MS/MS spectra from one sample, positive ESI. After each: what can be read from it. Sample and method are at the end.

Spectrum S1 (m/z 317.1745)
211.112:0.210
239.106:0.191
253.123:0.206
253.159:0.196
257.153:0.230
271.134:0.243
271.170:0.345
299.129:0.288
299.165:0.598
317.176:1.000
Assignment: Ion C19H25O4+, likely [M+H]+ of C19H24O4; structure open. Observed at 474 s.
Peak assignments: 211.112 C15H15O+; 253.123 C17H17O2+ (loss of C2H8O2); 253.159 C18H21O+ (loss of CH2O2 + H2O); 271.134 C17H19O3+ (loss of C2H6O); 271.170 C18H23O2+ (loss of CH2O2); 299.165 C19H23O3+ (loss of H2O); 317.176 C19H25O4+ (precursor)

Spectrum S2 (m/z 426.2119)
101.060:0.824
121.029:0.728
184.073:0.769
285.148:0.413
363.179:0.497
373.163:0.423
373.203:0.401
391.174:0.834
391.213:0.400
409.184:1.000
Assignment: Fragments with one fitting formula: 101.060 C5H9O2+. No confident formula. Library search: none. Observed at 475 s.

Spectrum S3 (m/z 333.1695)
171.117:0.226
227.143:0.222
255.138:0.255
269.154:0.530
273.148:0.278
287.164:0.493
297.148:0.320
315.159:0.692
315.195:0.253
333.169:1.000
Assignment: The ion is C19H25O5+. Observed at 475 s.
Peak assignments: 171.117 C13H15+; 227.143 C16H19O+; 269.154 C18H21O2+ (loss of CH2O2 + H2O); 273.148 C17H21O3+ (loss of C2H4O2); 287.164 C18H23O3+ (loss of CH2O2); 333.169 C19H25O5+ (precursor)

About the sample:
Source given for the study: environmental samples
Instrument: Q Exactive
Preparation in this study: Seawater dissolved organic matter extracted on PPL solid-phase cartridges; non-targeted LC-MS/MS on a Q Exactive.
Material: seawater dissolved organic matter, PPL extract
Extract: PPL solid-phase extraction
Setting: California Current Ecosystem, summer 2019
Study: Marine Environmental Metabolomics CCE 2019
